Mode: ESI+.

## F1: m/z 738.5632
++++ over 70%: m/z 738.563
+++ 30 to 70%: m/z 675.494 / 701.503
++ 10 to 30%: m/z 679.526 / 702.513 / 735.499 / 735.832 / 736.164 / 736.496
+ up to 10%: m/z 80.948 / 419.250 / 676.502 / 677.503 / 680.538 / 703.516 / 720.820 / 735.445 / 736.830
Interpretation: Best ion formula, uncertain: C44H77NNaO6+. Another ion of the same compound would help confirm this. It comes off at 10.7 min.

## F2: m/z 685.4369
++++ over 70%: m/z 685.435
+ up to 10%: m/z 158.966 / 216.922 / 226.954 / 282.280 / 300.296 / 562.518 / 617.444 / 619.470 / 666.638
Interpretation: Ion formula C42H63NaO4P+; adduct and structure open. Another ion of the same compound would help confirm this. It comes off at 10.8 min.

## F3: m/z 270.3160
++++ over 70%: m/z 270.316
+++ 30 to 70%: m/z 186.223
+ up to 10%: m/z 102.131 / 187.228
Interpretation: Ion formula C18H40N+; adduct and structure open. This scan alone may not settle the call. It comes off at 10.7 min.

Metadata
Source: Homo sapiens
Mass spectrometer: maXis
Preparation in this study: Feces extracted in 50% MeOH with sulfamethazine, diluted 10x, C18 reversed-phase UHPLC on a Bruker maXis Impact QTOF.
This injection: extract: 50% methanol; treatment: no buffer; method: C18 RP-UHPLC, Bruker maXis Impact; clinical group: HIV infection with opioid and methamphetamine addiction; material: feces
Project: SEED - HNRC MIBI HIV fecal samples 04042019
